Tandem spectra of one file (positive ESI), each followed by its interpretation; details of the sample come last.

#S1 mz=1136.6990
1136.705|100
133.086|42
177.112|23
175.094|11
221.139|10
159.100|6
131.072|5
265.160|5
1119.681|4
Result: C50H106NO26+; most likely C50H102O26 as [M+NH4]+. No structure assigned. Confidence 0.83. RT 311 s.
Structure candidates for C50H102O26 [M+NH4]+, most likely first: OCCOCCOCCOCCOCCOCCOCCOCCOCCOCCOCCOCCOCCOCCOCCOCCOCCOCCOCCOCCOCCOCCOCCOCCOCCO, p=46%; not listed, p=54%
Assigned peaks: 1136.705: precursor; 265.160: C19H21O+; 221.139: C10H21O5+; 133.086: C6H13O3+

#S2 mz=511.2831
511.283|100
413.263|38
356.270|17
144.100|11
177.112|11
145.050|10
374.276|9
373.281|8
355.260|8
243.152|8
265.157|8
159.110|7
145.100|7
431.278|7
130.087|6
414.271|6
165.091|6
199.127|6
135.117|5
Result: By mass alone: 135.117 C10H15+, 130.087 C6H12NO2+. Candidate ion formulas, none certain: C26H43N2O6S+ (score 0.12, explains 95%). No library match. RT 344 s.

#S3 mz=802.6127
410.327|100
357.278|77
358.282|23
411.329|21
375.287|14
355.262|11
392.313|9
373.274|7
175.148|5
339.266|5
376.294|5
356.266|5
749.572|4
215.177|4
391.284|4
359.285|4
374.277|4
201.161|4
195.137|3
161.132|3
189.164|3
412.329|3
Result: Tentatively Hyodeoxycholic acid, CC(CCC(=O)O)C1CCC2C3CC(O)C4CC(O)CCC4(C)C3CCC12C or a related isomer (C24H40O4, [2M+NH4]+). Another ion of the same compound would help confirm this. Confidence 0.67. RT 408 s.
Assigned peaks: 749.572: C48H77O6+ (2 H2O + NH3 lost); 410.327: C24H44NO4+; 375.287: C24H39O3+; 373.274: C24H37O3+; 357.278: C24H37O2+; 355.262: C24H35O2+; 339.266: C24H35O+; 175.148: C13H19+

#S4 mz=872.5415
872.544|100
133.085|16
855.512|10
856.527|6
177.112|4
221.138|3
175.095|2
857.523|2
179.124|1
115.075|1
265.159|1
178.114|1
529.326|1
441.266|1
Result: Tentative composition C38H82NO20+. Confidence 0.72. RT 293 s.
Structure candidates for C38H78O20 [M+NH4]+, most likely first: OCCOCCOCCOCCOCCOCCOCCOCCOCCOCCOCCOCCOCCOCCOCCOCCOCCOCCOCCO, p=41%; not listed, p=59%
Assigned peaks: 872.544: precursor; 855.512: C38H79O20+ (NH3 lost); 265.159: C19H21O+; 221.138: C10H21O5+; 175.095: C8H15O4+; 133.085: C6H13O3+; 115.075: C6H11O2+

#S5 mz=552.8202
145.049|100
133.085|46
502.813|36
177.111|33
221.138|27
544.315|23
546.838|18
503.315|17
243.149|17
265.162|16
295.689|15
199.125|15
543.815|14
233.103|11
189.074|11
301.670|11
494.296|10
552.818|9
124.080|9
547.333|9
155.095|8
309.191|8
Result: No formula scored well. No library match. RT 317 s.

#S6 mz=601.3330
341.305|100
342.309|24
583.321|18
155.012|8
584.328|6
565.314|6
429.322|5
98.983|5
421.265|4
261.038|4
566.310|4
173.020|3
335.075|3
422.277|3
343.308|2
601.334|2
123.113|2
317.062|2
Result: Probably LPI 18:0, C27H53O12P, as [M+H]+. Confidence 0.79. RT 508 s.
Assigned peaks: 601.334: precursor; 583.321: C27H52O11P+ (H2O lost); 565.314: C27H50O10P+ (2 H2O lost); 429.322: C24H45O6+ (C3H9O6P lost); 341.305: C21H41O3+; 98.983: H4O4P+

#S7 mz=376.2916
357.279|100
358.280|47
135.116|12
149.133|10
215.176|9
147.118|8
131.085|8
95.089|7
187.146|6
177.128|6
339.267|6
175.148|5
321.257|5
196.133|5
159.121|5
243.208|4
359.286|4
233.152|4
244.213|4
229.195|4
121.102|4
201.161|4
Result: By mass alone: 149.133 C11H17+, 147.118 C11H15+. No formula scored well. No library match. RT 446 s.

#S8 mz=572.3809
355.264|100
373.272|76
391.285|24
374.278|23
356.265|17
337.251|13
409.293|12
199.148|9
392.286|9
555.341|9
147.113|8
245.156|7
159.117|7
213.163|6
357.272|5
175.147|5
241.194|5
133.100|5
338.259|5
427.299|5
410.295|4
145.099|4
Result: C30H54NO9+; most likely C30H50O9 as [M+NH4]+. No structure assigned. Some main peaks are unassigned, so the spectrum may be mixed. RT 391 s.

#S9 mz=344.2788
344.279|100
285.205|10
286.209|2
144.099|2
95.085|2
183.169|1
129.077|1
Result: Losses from the precursor: C3H9N to 285.205. Candidate ion formulas, none certain: C19H38NO4+ (score 0.23, explains 46%). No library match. RT 424 s.

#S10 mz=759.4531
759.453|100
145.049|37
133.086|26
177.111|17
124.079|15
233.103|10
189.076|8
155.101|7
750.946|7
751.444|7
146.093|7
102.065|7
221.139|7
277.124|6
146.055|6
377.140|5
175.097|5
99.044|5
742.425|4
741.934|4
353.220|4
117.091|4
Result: Losses from the precursor: NH3 to 742.425. By mass alone: 102.065 C3H8N3O+. Candidate ion formulas, none certain: C40H63N4O10+ (score 0.21, explains 76%). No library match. RT 334 s.

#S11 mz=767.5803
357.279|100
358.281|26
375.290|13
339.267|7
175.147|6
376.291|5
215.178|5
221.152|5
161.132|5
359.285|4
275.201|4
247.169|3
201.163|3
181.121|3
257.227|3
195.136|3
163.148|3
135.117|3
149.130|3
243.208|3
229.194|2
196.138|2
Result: Tentatively CC(CCC(=O)OC1CCC2(C)C(CCC3C2CC(O)C2(C)C(C(C)CCC(=O)O)CCC32)C1)C1CCC2C3CCC4CC(O)CCC4(C)C3CC(O)C12C or a related isomer (C48H78O7, [M+H]+). Confidence 0.52. RT 408 s.
Structure candidates for C48H78O7 [M+H]+, most likely first: CC(CCC(=O)OC1CCC2(C)C(C1)CC(O)C1C2CCC2(C)C(C(C)CCC(=O)O)CCC12)C1CCC2C3C(O)CC4CC(O)CCC4(C)C3CCC12C, p=12%; CC(CCC(=O)OC1CCC2(C)C(CCC3C2CC(O)C2(C)C(C(C)CCC(=O)O)CCC32)C1)C1CCC2C3CCC4CC(O)CCC4(C)C3CC(O)C12C, p=8%; CC(CCC(=O)O)C1CCC2C3C(O)CC4CC(OC(=O)CCC(C)C5CCC6C7CCC8CC(O)CCC8(C)C7CC(O)C56C)CCC4(C)C3CCC12C, p=3%; CC(CCC(=O)OC1CCC2(C)C(C1)CC(O)C1C2CCC2(C)C(C(C)CCC(=O)O)CCC12)C1CCC2C3CC(O)C4CC(O)CCC4(C)C3CCC12C, p=3%; CC(CCC(=O)OC1CC2CC(O)CCC2(C)C2CCC3(C)C(C(C)CCC(=O)O)CCC3C12)C1CCC2C3C(O)CC4CC(O)CCC4(C)C3CCC12C, p=3%; not listed, p=71%
Assigned peaks: 375.290: C24H39O3+; 357.279: C24H37O2+; 339.267: C24H35O+; 221.152: C14H21O2+; 215.178: C16H23+; 175.147: C13H19+; 161.132: C12H17+

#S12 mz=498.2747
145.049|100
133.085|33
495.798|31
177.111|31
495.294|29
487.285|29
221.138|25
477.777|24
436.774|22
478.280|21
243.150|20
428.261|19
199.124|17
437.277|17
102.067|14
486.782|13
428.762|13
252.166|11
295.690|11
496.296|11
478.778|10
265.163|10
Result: No formula scored well. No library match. RT 312 s.

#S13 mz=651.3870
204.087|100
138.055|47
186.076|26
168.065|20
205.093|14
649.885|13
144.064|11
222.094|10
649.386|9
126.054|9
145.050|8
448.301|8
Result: Composition C34H55N2O10+; not identified further. Confidence 0.97. RT 341 s.
Structure candidates, most likely first: CC(=O)NC1C(OC2CCC3(C)C(C2)CC(O)C2C3CC(O)C3(C)C(C(C)CCC(=O)NCC(=O)O)CCC23)OC(CO)C(O)C1O as [M+H-H2O]+, p=21%; CC(=O)NC1C(OC2CC3CC(=O)CCC3(C)C3CCC4(C)C(C(C)CCC(=O)NCC(=O)O)CCC4C23)OC(CO)C(O)C1O as [M+H]+ (in silico), p=7%; not listed, p=72%
Assigned peaks: 204.087: C8H14NO5+; 186.076: C8H12NO4+; 168.065: C8H10NO3+; 145.050: C6H9O4+; 144.064: C6H10NO3+; 138.055: C7H8NO2+; 126.054: C6H8NO2+

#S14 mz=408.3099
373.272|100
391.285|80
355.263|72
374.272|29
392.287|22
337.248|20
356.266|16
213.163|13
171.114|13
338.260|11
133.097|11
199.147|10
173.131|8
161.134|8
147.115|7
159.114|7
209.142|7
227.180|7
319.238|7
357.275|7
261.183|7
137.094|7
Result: Likely 3a,7k-chenodeoxy-cholic-acid, CC(CCC(=O)O)C1CCC2C3C(=O)CC4CC(O)CCC4(C)C3CCC12C or a close isomer (C24H38O4, [M+NH4]+). Confidence 0.83. RT 426 s.
Structure candidates for C24H38O4 [M+NH4]+, most likely first: 3a,7k-chenodeoxy-cholic-acid, CC(CCC(=O)O)C1CCC2C3C(=O)CC4CC(O)CCC4(C)C3CCC12C, p=47%; CC(CCC(=O)O)C1CCC2C3CC(=O)C4CC(O)CCC4(C)C3CCC12C, p=16%; 3beta-Hydroxy-11-oxo-5beta-cholan-24-oic Acid, CC(CCC(=O)O)C1CCC2C3CCC4CC(O)CCC4(C)C3C(=O)CC12C, p=15%; 12alpha-hydroxy-3-oxo-5beta-cholan-24-oate, CC(CCC(=O)O)C1CCC2C3CCC4CC(=O)CCC4(C)C3CC(O)C12C, p=8%; not listed, p=14%
Assigned peaks: 391.285: C24H39O4+ (NH3 lost); 373.272: C24H37O3+ (H2O + NH3 lost); 355.263: C24H35O2+ (2 H2O + NH3 lost); 261.183: C17H25O2+ (C7H17NO2 lost); 213.163: C16H21+ (C8H21NO4 lost); 199.147: C15H19+; 173.131: C13H17+

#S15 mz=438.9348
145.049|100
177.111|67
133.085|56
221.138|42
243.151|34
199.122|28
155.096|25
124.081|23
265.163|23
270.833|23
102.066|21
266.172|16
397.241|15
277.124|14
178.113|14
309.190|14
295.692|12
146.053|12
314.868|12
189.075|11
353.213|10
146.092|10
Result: Candidate ion formulas, none certain: C11H15BrCl2KN4O3+ (score 0.24, explains 42%). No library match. RT 327 s.

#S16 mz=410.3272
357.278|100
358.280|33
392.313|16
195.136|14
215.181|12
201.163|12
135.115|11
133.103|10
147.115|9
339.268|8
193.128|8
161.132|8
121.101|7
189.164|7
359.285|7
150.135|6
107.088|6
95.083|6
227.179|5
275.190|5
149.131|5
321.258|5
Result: Likely ChenoDeoxyCholic acid, CC(CCC(=O)O)C1CCC2C3C(O)CC4CC(O)CCC4(C)C3CCC12C or a close isomer (C24H40O4, [M+NH4]+). Confidence 0.82. RT 409 s.
Structure candidates for C24H40O4 [M+NH4]+, most likely first: Deoxycholic acid, CC(CCC(=O)O)C1CCC2C3CCC4CC(O)CCC4(C)C3CC(O)C12C, p=20%; Hyodeoxycholic acid, CC(CCC(=O)O)C1CCC2C3CC(O)C4CC(O)CCC4(C)C3CCC12C, p=15%; ChenoDeoxyCholic acid, CC(CCC(=O)O)C1CCC2C3C(O)CC4CC(O)CCC4(C)C3CCC12C, p=11%; CC(CCC(=O)O)C1CCC2C3CCC4CC(O)CCC4(C)C3C(O)CC12C, p=7%; 1beta,3alpha-Dihydroxy-5beta-cholan-24-oic Acid, CC(CCC(=O)O)C1CCC2C3CCC4CC(O)CC(O)C4(C)C3CCC12C, p=4%; not listed, p=43%
Assigned peaks: 392.313: C24H42NO3+ (H2O lost); 357.278: C24H37O2+ (2 H2O + NH3 lost); 339.268: C24H35O+ (H9NO3 lost); 321.258: C24H33+ (H11NO4 lost); 201.163: C15H21+; 195.136: C12H19O2+; 189.164: C14H21+; 161.132: C12H17+; 149.131: C11H17+; 147.115: C11H15+; 121.101: C9H13+

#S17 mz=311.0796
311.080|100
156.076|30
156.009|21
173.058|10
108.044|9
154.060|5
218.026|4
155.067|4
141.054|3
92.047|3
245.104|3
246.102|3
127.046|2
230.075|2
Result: [M+H]+ of C12H14N4O4S, probably Sulfadimethoxine, COc1cc(NS(=O)(=O)c2ccc(N)cc2)nc(OC)n1. Class: Benzene and substituted derivatives. Confidence 0.78. RT 318 s.
Structure candidates for C12H14N4O4S [M+H]+, most likely first: Sulfadimethoxine, COc1cc(NS(=O)(=O)c2ccc(N)cc2)nc(OC)n1, p=78%; sulphamoprine, COc1cc(OC)nc(NS(=O)(=O)c2ccc(N)cc2)n1, p=9%; Sulfadoxine, COc1ncnc(NS(=O)(=O)c2ccc(N)cc2)c1OC, p=5%; not listed, p=8%
Assigned peaks: 311.080: precursor; 245.104: C12H13N4O2+ (H2O2S lost); 218.026: C11H8NO2S+ (CH7N3O2 lost); 156.076: C6H10N3O2+ from *Nc1cc(OC)nc(OC)n1; 154.060: C6H8N3O2+ from *Nc1cc(OC)nc(OC)n1; 141.054: C7H9O3+ (C5H6N4OS lost); 108.044: C6H6NO+

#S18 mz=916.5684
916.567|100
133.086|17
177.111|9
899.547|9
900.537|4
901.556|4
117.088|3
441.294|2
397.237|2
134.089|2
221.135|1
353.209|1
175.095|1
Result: Tentative composition C40H86NO21+. Confidence 0.63. RT 298 s.
Assigned peaks: 916.567: precursor; 900.537: C39H82NO21+ (CH4 lost); 899.547: C40H83O21+ (NH3 lost); 397.237: C25H33O4+; 353.209: C23H29O3+; 175.095: C8H15O4+; 133.086: C6H13O3+

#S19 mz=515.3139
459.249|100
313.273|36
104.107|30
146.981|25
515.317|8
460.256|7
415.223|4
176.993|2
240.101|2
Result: Losses from the precursor: C4H8 to 459.249. By mass alone: 104.107 C5H14NO+. Often a marker: 104.107 (choline); isomers are possible. No formula scored well. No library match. RT 486 s.

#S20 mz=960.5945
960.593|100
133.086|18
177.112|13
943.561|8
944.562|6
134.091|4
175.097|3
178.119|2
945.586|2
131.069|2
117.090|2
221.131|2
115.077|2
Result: Tentative composition C42H90NO22+. Confidence 0.89. RT 300 s.
Assigned peaks: 960.593: precursor; 944.562: C41H86NO22+ (CH4 lost); 943.561: C42H87O22+ (NH3 lost); 221.131: C17H17+; 175.097: C8H15O4+; 133.086: C6H13O3+; 131.069: C6H11O3+; 117.090: C6H13O2+

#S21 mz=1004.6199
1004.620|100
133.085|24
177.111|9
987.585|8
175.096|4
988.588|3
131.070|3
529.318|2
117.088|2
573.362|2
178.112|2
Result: C44H94NO23+; most likely C44H90O23 as [M+NH4]+. No structure assigned. Confidence 0.78. RT 303 s.
Structure candidates for C44H90O23 [M+NH4]+, most likely first: OCCOCCOCCOCCOCCOCCOCCOCCOCCOCCOCCOCCOCCOCCOCCOCCOCCOCCOCCOCCOCCOCCO, p=46%; not listed, p=54%
Assigned peaks: 1004.620: precursor; 987.585: C44H91O23+ (NH3 lost); 175.096: C8H15O4+; 133.085: C6H13O3+; 131.070: C6H11O3+

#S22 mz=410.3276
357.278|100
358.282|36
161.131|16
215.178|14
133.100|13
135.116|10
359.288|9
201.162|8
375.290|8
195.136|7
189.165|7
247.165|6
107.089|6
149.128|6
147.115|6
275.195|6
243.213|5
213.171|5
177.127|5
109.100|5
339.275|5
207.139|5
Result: Likely Deoxycholic acid, CC(CCC(=O)O)C1CCC2C3CCC4CC(O)CCC4(C)C3CC(O)C12C or a close isomer (C24H40O4, [M+NH4]+). Confidence 0.81. RT 453 s.
Structure candidates for C24H40O4 [M+NH4]+, most likely first: Deoxycholic acid, CC(CCC(=O)O)C1CCC2C3CCC4CC(O)CCC4(C)C3CC(O)C12C, p=39%; Hyodeoxycholic acid, CC(CCC(=O)O)C1CCC2C3CC(O)C4CC(O)CCC4(C)C3CCC12C, p=8%; ChenoDeoxyCholic acid, CC(CCC(=O)O)C1CCC2C3C(O)CC4CC(O)CCC4(C)C3CCC12C, p=8%; CC(CCC(=O)O)C1CCC2C3CCC4CC(O)CCC4(C)C3C(O)CC12C, p=4%; 11beta,12beta-Dihydroxy-5beta-cholan-24-oic Acid, CC(CCC(=O)O)C1CCC2C3CCC4CCCCC4(C)C3C(O)C(O)C12C, p=4%; not listed, p=37%
Assigned peaks: 375.290: C24H39O3+ (H2O + NH3 lost); 357.278: C24H37O2+ (2 H2O + NH3 lost); 215.178: C16H23+ (C8H21NO4 lost); 207.139: C13H19O2+; 201.162: C15H21+; 195.136: C12H19O2+; 189.165: C14H21+; 177.127: C12H17O+; 161.131: C12H17+; 147.115: C11H15+; 135.116: C10H15+; 133.100: C10H13+; 109.100: C8H13+

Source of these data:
Sample origin: Homo sapiens
Mass spectrometer: maXis
Study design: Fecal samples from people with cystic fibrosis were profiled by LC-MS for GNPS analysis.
Material: feces
Clinical group: cystic fibrosis
Project: CF Fecal study
Accession: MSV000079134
